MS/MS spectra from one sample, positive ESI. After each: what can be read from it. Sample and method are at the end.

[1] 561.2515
	85.066 (1)
	87.045 (1) [C4H7O2+]
	89.060 (2) [C4H9O2+]
	103.076 (4) [C5H11O2+]
	129.093 (1)
	133.086 (1)
	147.101 (1) [C7H15O3+]
	327.141 (1) [C14H24NaO7+]
	473.198 (1) [C20H34NaO11+ (loss of C4H8O2)]
	561.251 (100) [C24H42NaO13+ (precursor)]
Call: C24H42NaO13+; most likely C24H42O13 as [M+Na]+. No structure assigned. This ion alone may not settle the call. Eluted at 3.5 min.

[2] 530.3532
	85.065 (25) [C5H9O+]
	86.069 (1)
	87.045 (50) [C4H7O2+]
	88.048 (2)
	89.060 (29) [C4H9O2+]
	90.063 (2)
	103.076 (100) [C5H11O2+]
	104.079 (6)
	117.091 (10) [C6H13O2+]
	129.091 (32) [C7H13O2+]
	130.094 (2)
	131.070 (2)
	133.086 (17)
	134.090 (1)
	147.101 (33) [C7H15O3+]
	148.105 (2)
	161.117 (1)
	173.117 (15) [C9H17O3+]
	174.120 (2)
	177.112 (5) [C8H17O4+]
	191.128 (1)
	530.353 (16) [C24H52NO11+ (precursor)]
Call: Tentatively C=CCOCCOCCOCCOCCOCCOCCOCCOCCOCCOCCOC (C24H48O11, [M+NH4]+). Eluted at 3.5 min.
Possible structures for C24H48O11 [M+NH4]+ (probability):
  C=CCOCCOCCOCCOCCOCCOCCOCCOCCOCCOCCOC 0.52
  C=COCCCOCCOCCOCCOCCOCCOCCOCCOCCOCCOC 0.03
  something else 0.45

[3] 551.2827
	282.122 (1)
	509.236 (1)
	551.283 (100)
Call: Composition C24H48KO11+; not identified further. This ion alone may not settle the call. Eluted at 3.5 min.

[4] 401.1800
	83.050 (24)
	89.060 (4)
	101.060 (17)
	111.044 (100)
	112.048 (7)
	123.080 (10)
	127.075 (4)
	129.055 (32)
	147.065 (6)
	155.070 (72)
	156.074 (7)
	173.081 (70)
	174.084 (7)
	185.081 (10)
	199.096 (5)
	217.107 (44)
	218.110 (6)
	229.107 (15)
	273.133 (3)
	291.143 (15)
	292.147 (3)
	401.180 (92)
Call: Probably not a sample metabolite as such: magnesium adduct ion, MgC13H33N2O8S+. Eluted at 3.5 min.

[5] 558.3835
	85.065 (22) [C5H9O+]
	87.045 (44) [C4H7O2+]
	89.060 (30) [C4H9O2+]
	90.064 (2)
	103.076 (97) [C5H11O2+]
	104.080 (7)
	117.091 (12) [C6H13O2+]
	129.091 (34) [C7H13O2+]
	130.096 (4)
	131.072 (3)
	133.086 (19)
	140.070 (3)
	147.101 (41) [C7H15O3+]
	148.107 (3)
	155.070 (5)
	173.081 (5)
	173.117 (17) [C9H17O3+]
	177.115 (5)
	191.130 (3)
	217.107 (4)
	513.333 (2)
	558.384 (100) [C26H56NO11+ (precursor)]
Call: C26H56NO11+; most likely C26H52O11 as [M+NH4]+. No structure assigned. This scan alone may not settle the call. Eluted at 3.5 min.
Possible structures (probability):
  COCCOCCOCCOCCOCCOCCOCCOCCOCCCCC(=O)OC(C)(C)C as [M+NH4]+ (in silico) 0.06
  CCCNCCOCCOCCOCCOCCOCCOCCOCCOCCOCCOCCOC as [M+H]+ 0.05
  something else 0.89

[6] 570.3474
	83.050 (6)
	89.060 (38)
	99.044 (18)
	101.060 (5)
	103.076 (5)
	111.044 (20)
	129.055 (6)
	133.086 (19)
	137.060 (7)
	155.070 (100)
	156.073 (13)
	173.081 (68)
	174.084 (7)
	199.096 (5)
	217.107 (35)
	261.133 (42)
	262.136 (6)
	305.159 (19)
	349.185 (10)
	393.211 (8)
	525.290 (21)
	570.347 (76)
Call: Losses from the precursor: C2H7N to 525.290. Ranked ion formulas (unconfirmed): C26H52NO12+ (93% of fragment height). Under C26H52NO12+: fragments: 525.290 C24H45O12+, 393.211 C18H33O9+, 349.185 C16H29O8+, 305.159 C14H25O7+, 261.133 C12H21O6+, 217.107 C10H17O5+, 199.096 C10H15O4+, 137.060 C8H9O2+, 129.055 C6H9O3+, 111.044 C6H7O2+, 103.076 C5H11O2+, 101.060 C5H9O2+, 99.044 C5H7O2+, 89.060 C4H9O2+, 83.050 C5H7O+. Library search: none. Eluted at 3.5 min.

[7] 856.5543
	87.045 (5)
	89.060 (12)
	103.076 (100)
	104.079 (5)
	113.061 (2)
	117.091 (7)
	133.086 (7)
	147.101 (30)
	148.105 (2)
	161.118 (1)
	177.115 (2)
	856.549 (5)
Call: Low-mass fragments fit 117.091 C6H13O2+, 103.076 C5H11O2+, 89.060 C4H9O2+. No confident formula. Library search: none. Eluted at 3.5 min.

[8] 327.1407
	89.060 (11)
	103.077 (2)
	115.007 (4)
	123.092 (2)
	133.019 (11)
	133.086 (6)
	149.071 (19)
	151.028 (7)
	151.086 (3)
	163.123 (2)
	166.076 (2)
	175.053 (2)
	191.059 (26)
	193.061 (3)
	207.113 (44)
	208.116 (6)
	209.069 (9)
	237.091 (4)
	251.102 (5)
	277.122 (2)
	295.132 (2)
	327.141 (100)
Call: Probably not a sample metabolite as such: calcium adduct ion, CaC14H27N2O2S+. Eluted at 3.5 min.

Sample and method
Sample origin: Homo sapiens
Acquired on: Q Exactive
Preparation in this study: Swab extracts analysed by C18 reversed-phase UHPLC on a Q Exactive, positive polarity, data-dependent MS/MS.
Study design: Swabs from human lips, tongue and teeth were profiled by LC-MS/MS to build a 3D spatial map of mouth metabolites.
Sample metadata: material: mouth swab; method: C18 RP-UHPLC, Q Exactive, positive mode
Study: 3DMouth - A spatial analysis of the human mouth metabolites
Keywords: Human, Swab, Mouth, Teeth
